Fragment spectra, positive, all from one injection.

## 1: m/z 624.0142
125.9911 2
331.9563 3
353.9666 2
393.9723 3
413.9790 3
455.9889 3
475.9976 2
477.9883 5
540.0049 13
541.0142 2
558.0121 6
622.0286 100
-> Reads as inorganic or metal-containing ion. A better scan would help confirm this. tR 231 s.

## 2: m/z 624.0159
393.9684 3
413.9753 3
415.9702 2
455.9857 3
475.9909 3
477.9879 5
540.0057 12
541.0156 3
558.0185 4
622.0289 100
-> Reads as inorganic or metal-containing ion. A better scan would help confirm this. tR 137 s.

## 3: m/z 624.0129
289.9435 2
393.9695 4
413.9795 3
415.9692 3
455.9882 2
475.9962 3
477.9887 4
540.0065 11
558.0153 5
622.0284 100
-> Reads as inorganic or metal-containing ion. A better scan would help confirm this. tR 314 s.

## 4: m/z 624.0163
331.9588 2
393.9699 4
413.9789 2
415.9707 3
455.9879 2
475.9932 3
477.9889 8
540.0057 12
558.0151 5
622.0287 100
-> Reads as inorganic or metal-containing ion. tR 312 s.

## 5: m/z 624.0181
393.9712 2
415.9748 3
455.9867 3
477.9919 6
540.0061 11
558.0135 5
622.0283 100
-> Reads as inorganic or metal-containing ion. A better scan would help confirm this. tR 237 s.

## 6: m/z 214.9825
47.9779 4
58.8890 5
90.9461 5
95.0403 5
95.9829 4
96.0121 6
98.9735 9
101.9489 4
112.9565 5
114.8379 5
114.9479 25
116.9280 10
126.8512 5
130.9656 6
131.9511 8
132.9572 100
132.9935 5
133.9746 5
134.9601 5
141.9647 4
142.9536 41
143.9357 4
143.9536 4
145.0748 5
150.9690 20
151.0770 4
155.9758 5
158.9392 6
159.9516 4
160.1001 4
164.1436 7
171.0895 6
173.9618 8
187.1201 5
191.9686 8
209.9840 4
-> Reads as inorganic or metal-containing ion. tR 140 s.

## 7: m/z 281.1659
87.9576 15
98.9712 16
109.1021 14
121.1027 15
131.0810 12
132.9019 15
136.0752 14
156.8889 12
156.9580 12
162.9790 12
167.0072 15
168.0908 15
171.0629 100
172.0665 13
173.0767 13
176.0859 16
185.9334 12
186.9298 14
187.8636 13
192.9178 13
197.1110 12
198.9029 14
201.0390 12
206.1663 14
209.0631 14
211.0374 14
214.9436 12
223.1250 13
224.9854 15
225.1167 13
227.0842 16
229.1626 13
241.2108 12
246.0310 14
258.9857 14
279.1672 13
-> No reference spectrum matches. No formula scored well. tR 324 s.

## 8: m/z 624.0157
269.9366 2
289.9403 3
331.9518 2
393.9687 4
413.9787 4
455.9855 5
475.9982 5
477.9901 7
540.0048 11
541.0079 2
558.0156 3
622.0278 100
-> Reads as inorganic or metal-containing ion. A better scan would help confirm this. tR 251 s.

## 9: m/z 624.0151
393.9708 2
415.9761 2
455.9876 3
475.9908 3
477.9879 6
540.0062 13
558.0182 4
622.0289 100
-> Reads as inorganic or metal-containing ion. A better scan would help confirm this. tR 273 s.

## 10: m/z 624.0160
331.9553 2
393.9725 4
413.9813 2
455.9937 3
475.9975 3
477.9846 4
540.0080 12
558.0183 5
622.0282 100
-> Reads as inorganic or metal-containing ion. A better scan would help confirm this. tR 232 s.

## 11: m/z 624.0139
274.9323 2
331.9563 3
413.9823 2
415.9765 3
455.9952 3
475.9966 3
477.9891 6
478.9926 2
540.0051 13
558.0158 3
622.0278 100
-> Reads as inorganic or metal-containing ion. A better scan would help confirm this. tR 257 s.

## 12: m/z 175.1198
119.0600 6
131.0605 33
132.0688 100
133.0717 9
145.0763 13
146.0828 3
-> Likely 2-Butyl-1H-benzimidazole, CCCCc1nc2ccccc2[nH]1 (C11H14N2, [M+H]+). tR 170 s.
Chance of each structure for C11H14N2 [M+H]+: 2-Butyl-1H-benzimidazole, CCCCc1nc2ccccc2[nH]1 0.81; something else 0.19
Peak formulas, by exact mass: 119.0600 C7H7N2+ (piece *c1nc2ccccc2[nH]1); 131.0605 C8H7N2+ (loss of C3H8); 145.0763 C9H9N2+ (loss of C2H6)

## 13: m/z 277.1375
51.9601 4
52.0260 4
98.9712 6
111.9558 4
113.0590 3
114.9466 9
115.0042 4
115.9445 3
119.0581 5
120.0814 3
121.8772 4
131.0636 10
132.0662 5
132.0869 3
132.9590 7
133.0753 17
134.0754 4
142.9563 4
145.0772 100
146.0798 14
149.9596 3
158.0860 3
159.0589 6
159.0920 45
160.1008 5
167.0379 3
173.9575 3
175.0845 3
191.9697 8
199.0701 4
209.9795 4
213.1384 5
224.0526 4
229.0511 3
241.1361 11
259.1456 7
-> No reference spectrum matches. Formula candidates: C11H21N2O6+ (score 0.14, explains 52%). tR 170 s.

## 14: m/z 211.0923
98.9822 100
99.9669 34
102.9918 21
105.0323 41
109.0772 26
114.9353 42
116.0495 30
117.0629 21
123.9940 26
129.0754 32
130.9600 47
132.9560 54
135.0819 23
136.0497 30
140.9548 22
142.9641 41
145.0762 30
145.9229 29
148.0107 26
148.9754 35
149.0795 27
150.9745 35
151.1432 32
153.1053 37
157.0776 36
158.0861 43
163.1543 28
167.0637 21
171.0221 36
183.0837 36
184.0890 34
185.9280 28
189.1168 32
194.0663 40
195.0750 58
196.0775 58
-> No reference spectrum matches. No formula scored well. Mass differences fit NH3 to 194.0663. tR 244 s.

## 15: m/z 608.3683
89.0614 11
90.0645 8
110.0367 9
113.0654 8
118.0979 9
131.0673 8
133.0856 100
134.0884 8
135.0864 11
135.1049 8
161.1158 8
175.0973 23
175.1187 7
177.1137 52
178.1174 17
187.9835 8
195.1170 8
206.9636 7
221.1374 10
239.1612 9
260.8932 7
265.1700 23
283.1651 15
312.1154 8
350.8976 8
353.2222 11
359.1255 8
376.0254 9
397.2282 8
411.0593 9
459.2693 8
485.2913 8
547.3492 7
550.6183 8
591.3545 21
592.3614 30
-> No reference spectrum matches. No formula scored well. tR 215 s.

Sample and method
MS platform: impact
Study design: Marine sea surface water and sea spray aerosol samples were collected over a period of weeks in a mesocosm-type study (CAICE). Surface water was extracted on C18 or carbon (CARB) solid-phase filters and compared with aerosol samples by LC-MS.
Preparation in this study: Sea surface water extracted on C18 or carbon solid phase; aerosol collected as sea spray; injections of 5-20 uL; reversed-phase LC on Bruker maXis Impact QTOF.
Material: sea spray aerosol
Extract: aerosol headspace collection
Method: injection 10 uL
Project: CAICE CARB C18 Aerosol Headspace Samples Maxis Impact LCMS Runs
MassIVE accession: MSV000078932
